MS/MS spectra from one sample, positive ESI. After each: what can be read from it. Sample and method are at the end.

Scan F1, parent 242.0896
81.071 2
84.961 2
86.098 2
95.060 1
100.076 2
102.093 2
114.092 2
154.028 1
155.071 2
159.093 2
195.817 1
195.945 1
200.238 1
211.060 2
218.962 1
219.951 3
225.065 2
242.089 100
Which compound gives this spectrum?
The ion is C11H13N3NaO2+. Another ion of the same compound would help confirm this. RT 1.8 min.

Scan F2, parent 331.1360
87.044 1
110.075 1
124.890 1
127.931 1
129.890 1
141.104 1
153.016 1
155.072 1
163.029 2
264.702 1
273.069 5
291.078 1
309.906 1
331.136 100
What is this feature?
The ion is C13H24NaO8+. Another ion of the same compound would help confirm this. RT 1.8 min.

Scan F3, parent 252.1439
83.050 5 C5H7O+
89.060 11 C4H9O2+
101.060 19 C5H9O2+
103.076 6 C5H11O2+
107.070 6 C4H11O3+
111.044 32 C6H7O2+
129.055 22 C6H9O3+
147.065 10 C6H11O4+
149.071 5
155.070 37
163.027 7
173.081 95 C8H13O4+
174.084 10
192.076 19
199.096 7 C10H15O4+
217.107 100 C10H17O5+
218.110 15
235.082 10
Which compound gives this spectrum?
[M+NH4]+ of C10H18O6; a weak lead is 6-[2-(2-hydroxyethoxy)ethoxy]-6-oxohexanoic acid, O=C(O)CCCCC(=O)OCCOCCO or something close to it. (p = 0.52). RT 1.9 min.
Possible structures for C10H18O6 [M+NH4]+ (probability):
0.41 6-[2-(2-hydroxyethoxy)ethoxy]-6-oxohexanoic acid, O=C(O)CCCCC(=O)OCCOCCO
0.22 bis(2-hydroxyethyl) hexanedioate, O=C(CCCCC(=O)OCCO)OCCO
0.04 bis(2-hydroxyethyl) 3-methylpentanedioate, CC(CC(=O)OCCO)CC(=O)OCCO
0.33 other

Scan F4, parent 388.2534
87.045 4 C4H7O2+
89.060 100 C4H9O2+
90.064 5
107.070 4
111.044 4
133.086 69
134.089 5
155.070 27
173.081 10 C8H13O4+
177.112 22 C8H17O4+
217.107 5
283.175 3
327.200 4
371.227 27 C16H35O9+
372.230 6
What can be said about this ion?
[M+NH4]+ of C16H34O9; best candidate, uncertain: Octaethylene glycol, OCCOCCOCCOCCOCCOCCOCCOCCO. Likely class: Organooxygen compounds. (p = 0.54). RT 2.0 min.
Possible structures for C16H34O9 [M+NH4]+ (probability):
0.54 Octaethylene glycol, OCCOCCOCCOCCOCCOCCOCCOCCO
0.46 other

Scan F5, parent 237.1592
89.061 3
98.061 2 C5H8NO+
103.076 2 C5H11O2+
110.098 1 C7H12N+
133.086 1
140.107 2 C8H14NO+
151.086 1 C8H11N2O+
166.089 2 C9H12NO2+
177.068 1
192.079 2
193.098 1 C10H13N2O2+
201.925 1
203.941 1
208.123 4
213.922 4
219.112 2
231.936 1
237.159 100 C13H21N2O2+ (precursor)
Which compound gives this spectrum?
Tentative composition C13H21N2O2+. A better scan would help confirm this. (p = 0.82). RT 2.0 min.

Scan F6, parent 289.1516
90.978 2 C3NaO2+
114.091 6 C6H12NO+
145.073 41 C7H10N2Na+
146.079 3
158.117 13 C8H16NO2+
179.003 2
189.063 17 C8H10N2NaO2+
190.069 2
289.152 100 C14H22N2NaO3+ (precursor)
Annotation?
Tentative composition C14H22N2NaO3+. (p = 0.69). RT 2.0 min.

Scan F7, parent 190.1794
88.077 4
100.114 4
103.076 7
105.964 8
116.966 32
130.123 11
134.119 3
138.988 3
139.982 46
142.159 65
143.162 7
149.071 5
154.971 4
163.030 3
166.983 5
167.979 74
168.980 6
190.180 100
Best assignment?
Likely formula C10H23NO2 ([M+H]+, ion C10H24NO2+). RT 2.0 min.

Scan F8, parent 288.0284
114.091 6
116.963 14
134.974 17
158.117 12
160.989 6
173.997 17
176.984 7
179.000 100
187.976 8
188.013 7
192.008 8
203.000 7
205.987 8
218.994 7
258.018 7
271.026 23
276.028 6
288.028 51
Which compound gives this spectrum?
Probably not a sample metabolite as such: iron adduct ion, FeC10H16O6+. (p = 0.79). RT 1.9 min.

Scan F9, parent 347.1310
88.077 3 C4H10NO+
136.063 1
155.073 1
180.874 1
187.059 1
198.860 1
201.075 1 C8H10N4NaO+
215.055 1 C8H8N4NaO2+
231.086 1
259.082 2
275.113 1
303.073 1 C11H12N4NaO5+
303.109 2
347.131 100 C14H20N4NaO5+ (precursor)
What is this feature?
Tentative composition C14H20N4NaO5+. Another ion of the same compound would help confirm this. (p = 0.62). RT 2.0 min.

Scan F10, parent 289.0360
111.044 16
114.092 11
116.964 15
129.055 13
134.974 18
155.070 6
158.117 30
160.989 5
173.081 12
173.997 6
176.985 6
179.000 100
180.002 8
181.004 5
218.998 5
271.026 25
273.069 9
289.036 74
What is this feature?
Reads as metal adduct ion. (p = 0.61). RT 2.0 min.

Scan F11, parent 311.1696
83.086 19 C6H11+
87.044 27 C4H7O2+
89.060 100 C4H9O2+
99.045 11 C5H7O2+
103.039 21 C4H7O3+
103.076 43 C5H11O2+
117.056 32 C5H9O3+
123.093 39
133.086 53
147.103 7 C7H15O3+
149.071 17
161.081 13 C7H13O4+
163.099 5 C7H15O4+
167.081 100
177.112 10 C8H17O4+
193.099 5
249.164 11
283.180 6
Identity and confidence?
Tentative composition C13H27O8+. (p = 0.69). RT 2.1 min.

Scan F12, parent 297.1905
87.045 5 C4H7O2+
89.060 80 C4H9O2+
90.063 4
103.076 100 C5H11O2+
104.079 7
107.071 5 C4H11O3+
123.092 12
133.086 35
147.101 17 C7H15O3+
149.071 8
151.087 4
175.086 4
177.112 6 C8H17O4+
193.097 12
253.055 7
297.190 4 C13H29O7+ (precursor)
Identity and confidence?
[M+H]+ of C13H28O7; a weak lead is hexaethylene glycol monomethyl ether, COCCOCCOCCOCCOCCOCCO or something close to it. Likely class: Organooxygen compounds. (p = 0.52). RT 2.0 min.
Possible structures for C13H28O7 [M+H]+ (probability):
0.45 hexaethylene glycol monomethyl ether, COCCOCCOCCOCCOCCOCCO
0.55 other

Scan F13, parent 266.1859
75.101 29
87.045 35 C4H7O2+
89.060 74
100.076 27 C5H10NO+
103.077 40 C5H11O2+
117.056 26
131.072 19
133.086 40
149.073 32 C8H9N2O+
167.081 60 C8H11N2O2+
173.083 23
175.089 30
193.097 73 C10H13N2O2+
195.122 59
222.163 18
223.120 21
244.889 17
266.186 100 C14H24N3O2+ (precursor)
What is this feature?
The ion is C14H24N3O2+. A better scan would help confirm this. (p = 0.97). RT 2.0 min.

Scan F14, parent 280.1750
87.044 4
88.076 100
89.060 26 C4H9O2+
89.080 17
107.072 5 C4H11O3+
133.086 11
149.025 4
149.071 3
177.112 8 C8H17O4+
192.076 20
193.083 8
219.076 11
237.087 4
262.118 3
What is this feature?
Tentative composition C12H26NO6+. A better scan would help confirm this. (p = 0.73). RT 1.9 min.

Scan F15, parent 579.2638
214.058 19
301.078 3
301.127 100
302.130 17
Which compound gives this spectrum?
Tentative composition C24H44NaO14+. Another ion of the same compound would help confirm this. (p = 0.65). RT 2.0 min.

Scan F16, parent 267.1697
83.086 30 C6H11+
106.065 3
123.092 3
124.076 3
149.071 39 C8H9N2O+
150.075 4
167.081 100 C8H11N2O2+
168.085 10
What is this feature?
Tentative composition C14H23N2O3+. (p = 0.86). RT 2.0 min.

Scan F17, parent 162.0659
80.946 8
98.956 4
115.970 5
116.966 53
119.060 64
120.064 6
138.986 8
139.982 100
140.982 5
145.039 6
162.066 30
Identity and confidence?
Likely formula C8H7N3O ([M+H]+, ion C8H8N3O+). Some main peaks are unassigned, so the spectrum may be mixed. RT 1.9 min.

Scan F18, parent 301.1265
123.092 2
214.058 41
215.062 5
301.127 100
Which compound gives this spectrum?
[M+Na]+ of C12H22O7; a weak lead is O=C(CCCCC(=O)OCCOCCO)OCCO or something close to it. Another ion of the same compound would help confirm this. (p = 0.51). RT 2.0 min.

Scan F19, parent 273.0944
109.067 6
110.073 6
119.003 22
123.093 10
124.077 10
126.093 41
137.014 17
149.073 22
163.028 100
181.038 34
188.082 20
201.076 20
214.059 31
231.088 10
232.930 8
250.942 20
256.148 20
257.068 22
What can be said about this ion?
The ion is C10H18NaO7+. Another ion of the same compound would help confirm this. RT 2.0 min.

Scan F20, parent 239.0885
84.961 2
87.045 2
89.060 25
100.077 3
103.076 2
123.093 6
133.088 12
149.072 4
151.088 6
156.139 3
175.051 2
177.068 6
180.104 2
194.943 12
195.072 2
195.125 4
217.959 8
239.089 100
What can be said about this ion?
The ion is C10H16NaO5+. Another ion of the same compound would help confirm this. RT 2.1 min.

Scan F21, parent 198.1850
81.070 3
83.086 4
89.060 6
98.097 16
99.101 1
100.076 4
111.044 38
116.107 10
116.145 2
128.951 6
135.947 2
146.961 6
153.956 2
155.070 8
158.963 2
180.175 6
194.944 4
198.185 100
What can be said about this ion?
Likely formula C12H23NO ([M+H]+, ion C12H24NO+). RT 1.9 min.

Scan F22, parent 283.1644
87.045 18 C4H7O2+
89.060 36
103.039 20 C4H7O3+
103.076 42 C5H11O2+
117.055 44 C5H9O3+
117.093 7 C6H13O2+
131.070 9 C6H11O3+
133.086 23
147.102 19 C7H15O3+
149.071 100 C8H9N2O+
150.075 10
161.081 6 C7H13O4+
163.096 7 C7H15O4+
167.081 53 C8H11N2O2+
207.116 36 C11H15N2O2+
208.119 6
239.153 9
267.143 19
Identity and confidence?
Tentative composition C14H23N2O4+. (p = 0.53). RT 1.8 min.

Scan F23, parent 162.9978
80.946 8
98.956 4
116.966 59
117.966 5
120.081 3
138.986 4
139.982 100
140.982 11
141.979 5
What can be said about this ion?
Reads as inorganic or metal-containing ion. (p = 0.80). RT 2.1 min.

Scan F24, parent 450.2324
83.050 4 C5H7O+
111.046 11 C6H7O2+
129.055 4 C6H9O3+
155.070 100
156.073 9
173.081 21 C8H13O4+
217.107 20 C10H17O5+
389.179 11 C18H29O9+
433.150 4
433.206 96 C20H33O10+
434.210 24
What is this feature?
Likely 1,4,7,14,17,20-hexaoxacyclohexacosane-8,13,21,26-tetrone, O=C1CCCCC(=O)OCCOCCOC(=O)CCCCC(=O)OCCOCCO1 (C20H32O10, [M+NH4]+). Likely class: Carboxylic acids and derivatives. (p = 0.74). RT 1.8 min.
Possible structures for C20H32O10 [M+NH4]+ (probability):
0.74 1,4,7,14,17,20-hexaoxacyclohexacosane-8,13,21,26-tetrone, O=C1CCCCC(=O)OCCOCCOC(=O)CCCCC(=O)OCCOCCO1
0.26 other

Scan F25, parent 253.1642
89.060 75 C4H9O2+
90.063 5
103.076 100 C5H11O2+
104.079 7
133.086 35
147.101 16 C7H15O3+
173.081 4
177.112 5 C8H17O4+
217.107 3
253.164 10 C11H25O6+ (precursor)
What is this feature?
Likely 2,5,8,11,14-Pentaoxahexadecan-16-ol, COCCOCCOCCOCCOCCO or a close isomer (C11H24O6, [M+H]+). Likely class: Organooxygen compounds. (p = 0.84). RT 1.8 min.
Possible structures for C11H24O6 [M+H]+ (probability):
0.42 2,5,8,11,14-Pentaoxahexadecan-16-ol, COCCOCCOCCOCCOCCO
0.58 other

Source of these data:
Species: Homo sapiens
MS platform: Q Exactive
Study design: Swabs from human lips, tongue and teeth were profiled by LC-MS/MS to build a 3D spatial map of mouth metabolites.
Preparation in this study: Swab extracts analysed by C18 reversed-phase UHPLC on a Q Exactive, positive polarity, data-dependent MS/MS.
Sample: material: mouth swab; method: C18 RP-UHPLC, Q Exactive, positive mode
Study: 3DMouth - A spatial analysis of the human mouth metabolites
Keywords: Human, Swab, Mouth, Teeth
Accession: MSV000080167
